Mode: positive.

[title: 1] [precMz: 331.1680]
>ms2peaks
x:120.0768, y:100 | x:166.0839, y:23 | x:121.0798, y:21 | x:145.1007, y:12, label:C11H13+ |
x:186.9251, y:12 | x:131.0503, y:12 | x:79.0509, y:11 | x:104.0545, y:11 |
x:158.0894, y:11 | x:227.1174, y:11, label:C14H15N2O+ | x:195.0758, y:11, label:C9H11N2O3+ | x:137.0595, y:10, label:C8H9O2+ |
x:205.0908, y:10 | x:149.0544, y:9, label:C4H9N2O4+ | x:255.1240, y:9 | x:135.0307, y:9 |
x:293.1688, y:9 | x:93.0660, y:8, label:C2H9N2O2+ | x:190.8730, y:8 | x:122.0617, y:8 |
x:204.0247, y:8 | x:198.0412, y:7 | x:276.8770, y:4
Result: Tentative composition C18H23N2O4+. This scan alone may not settle the call. Estimated probability 0.65. It comes off at 63 s.
Possible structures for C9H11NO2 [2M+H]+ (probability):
Phenylalanine, NC(Cc1ccccc1)C(=O)O (30%)
something else (70%)

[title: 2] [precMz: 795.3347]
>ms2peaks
x:409.1589, y:100 | x:410.1660, y:25 | x:789.6940, y:14 | x:167.1078, y:12 |
x:407.2800, y:11, label:C24H39O5+ | x:726.0799, y:11 | x:146.0893, y:11 | x:408.8718, y:11 |
x:437.1624, y:10 | x:539.7169, y:10 | x:481.2291, y:10 | x:342.1752, y:10 |
x:245.1338, y:10 | x:425.1350, y:10 | x:596.1973, y:9 | x:483.9584, y:9 |
x:411.2774, y:9 | x:345.0346, y:9 | x:617.2756, y:9, label:C36H41O9+ | x:648.1594, y:9 |
x:246.0341, y:8 | x:407.2439, y:8, label:C23H35O6+ | x:499.0120, y:8 | x:105.1078, y:8 |
x:467.1913, y:8 | x:349.1379, y:8, label:C20H22NaO4+ | x:757.8513, y:8 | x:229.1446, y:8, label:C12H21O4+
Result: Tentative composition C44H52NaO12+. Another ion of the same compound would help confirm this. Estimated probability 0.70. It comes off at 337 s.

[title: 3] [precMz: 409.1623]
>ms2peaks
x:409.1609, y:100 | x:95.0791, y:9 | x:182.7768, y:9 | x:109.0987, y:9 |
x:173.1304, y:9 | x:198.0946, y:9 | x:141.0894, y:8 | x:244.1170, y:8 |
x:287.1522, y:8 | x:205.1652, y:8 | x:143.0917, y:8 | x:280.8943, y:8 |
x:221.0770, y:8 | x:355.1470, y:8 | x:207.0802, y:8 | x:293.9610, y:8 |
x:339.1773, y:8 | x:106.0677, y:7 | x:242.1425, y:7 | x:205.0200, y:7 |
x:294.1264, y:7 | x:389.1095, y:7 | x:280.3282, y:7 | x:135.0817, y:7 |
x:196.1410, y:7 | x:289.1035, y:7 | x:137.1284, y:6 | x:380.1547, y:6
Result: Tentative composition C22H26NaO6+. This scan alone may not settle the call. It comes off at 340 s.

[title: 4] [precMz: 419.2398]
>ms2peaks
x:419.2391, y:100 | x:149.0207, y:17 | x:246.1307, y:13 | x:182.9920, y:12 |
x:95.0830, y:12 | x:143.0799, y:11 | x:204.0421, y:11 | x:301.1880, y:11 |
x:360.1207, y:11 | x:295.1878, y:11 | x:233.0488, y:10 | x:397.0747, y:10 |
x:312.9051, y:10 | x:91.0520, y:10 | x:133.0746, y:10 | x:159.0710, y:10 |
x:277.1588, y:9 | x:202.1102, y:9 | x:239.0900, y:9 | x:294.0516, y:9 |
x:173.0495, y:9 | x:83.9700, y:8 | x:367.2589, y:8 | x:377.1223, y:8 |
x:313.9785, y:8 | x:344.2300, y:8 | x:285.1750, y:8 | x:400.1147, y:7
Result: Tentative composition C22H36NaO6+. It comes off at 351 s.

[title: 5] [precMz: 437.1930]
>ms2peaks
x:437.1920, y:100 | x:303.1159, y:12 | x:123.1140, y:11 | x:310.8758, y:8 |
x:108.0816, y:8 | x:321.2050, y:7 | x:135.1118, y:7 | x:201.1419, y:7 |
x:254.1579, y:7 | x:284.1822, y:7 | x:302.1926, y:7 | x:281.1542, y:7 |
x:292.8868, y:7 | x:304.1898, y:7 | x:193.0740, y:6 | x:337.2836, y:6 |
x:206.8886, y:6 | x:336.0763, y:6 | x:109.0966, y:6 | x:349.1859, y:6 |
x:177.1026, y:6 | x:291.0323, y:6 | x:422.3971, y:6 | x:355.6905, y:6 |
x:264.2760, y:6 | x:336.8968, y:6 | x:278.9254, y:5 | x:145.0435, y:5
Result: Tentative composition C24H30NaO6+. This scan alone may not settle the call. It comes off at 364 s.

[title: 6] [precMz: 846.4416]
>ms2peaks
x:437.1935, y:100, label:C26H29O6+ | x:415.2113, y:99, label:C24H31O6+ | x:119.0813, y:46 | x:281.1360, y:35, label:C15H21O5+ |
x:416.2122, y:31 | x:135.0789, y:17, label:C9H11O+ | x:438.2021, y:16 | x:282.1403, y:13 |
x:808.0214, y:13 | x:295.1187, y:13 | x:662.6189, y:9 | x:103.9492, y:8 |
x:397.1933, y:8, label:C31H25+ | x:173.0903, y:8 | x:129.0510, y:8 | x:437.2781, y:8 |
x:142.9087, y:7 | x:656.0522, y:7 | x:707.1411, y:7 | x:241.0796, y:6 |
x:281.6944, y:6 | x:107.0808, y:6 | x:255.9792, y:6 | x:344.1855, y:6, label:C20H26NO4+ |
x:436.3187, y:6, label:C29H42NO2+ | x:453.1577, y:6 | x:184.0681, y:6 | x:281.1726, y:6, label:C16H25O4+
Result: Tentative composition C48H64NO12+. Another ion of the same compound would help confirm this. Estimated probability 0.72. It comes off at 366 s.

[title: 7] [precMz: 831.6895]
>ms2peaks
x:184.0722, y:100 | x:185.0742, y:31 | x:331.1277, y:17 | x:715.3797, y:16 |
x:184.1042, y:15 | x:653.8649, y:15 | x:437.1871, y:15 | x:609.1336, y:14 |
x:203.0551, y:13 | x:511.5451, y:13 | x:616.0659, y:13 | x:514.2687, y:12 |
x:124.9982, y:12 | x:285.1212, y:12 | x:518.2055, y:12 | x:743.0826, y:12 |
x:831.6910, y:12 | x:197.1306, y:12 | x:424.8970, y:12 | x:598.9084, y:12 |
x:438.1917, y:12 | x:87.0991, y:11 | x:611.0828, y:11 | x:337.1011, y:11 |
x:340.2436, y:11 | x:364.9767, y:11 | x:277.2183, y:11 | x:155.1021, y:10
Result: Tentative composition C47H96N2O7P+. This scan alone may not settle the call. It comes off at 385 s.

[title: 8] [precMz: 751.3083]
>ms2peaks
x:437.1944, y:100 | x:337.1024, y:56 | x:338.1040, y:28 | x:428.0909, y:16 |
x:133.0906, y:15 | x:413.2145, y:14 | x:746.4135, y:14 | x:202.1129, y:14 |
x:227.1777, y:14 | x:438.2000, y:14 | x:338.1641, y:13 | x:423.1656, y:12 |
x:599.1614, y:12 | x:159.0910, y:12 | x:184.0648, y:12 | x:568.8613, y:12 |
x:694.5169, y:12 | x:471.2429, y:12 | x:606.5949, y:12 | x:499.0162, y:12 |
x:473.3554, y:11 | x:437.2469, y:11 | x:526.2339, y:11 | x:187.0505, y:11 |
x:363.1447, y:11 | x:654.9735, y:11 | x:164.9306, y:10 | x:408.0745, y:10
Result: Ranked ion formulas (unconfirmed): C40H51N2O8S2+ (79% of fragment height). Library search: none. It comes off at 386 s.

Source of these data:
Source given for the study: Homo sapiens
Mass spectrometer: maXis
Study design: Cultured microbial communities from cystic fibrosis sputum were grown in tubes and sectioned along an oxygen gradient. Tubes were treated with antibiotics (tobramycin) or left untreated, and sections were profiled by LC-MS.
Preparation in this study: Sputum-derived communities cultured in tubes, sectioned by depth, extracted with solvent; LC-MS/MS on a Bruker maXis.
Treatment: tobramycin
Material: sputum culture section
Title: 3D WinCF Tubes
Tags: cystic fibrosis
Accession: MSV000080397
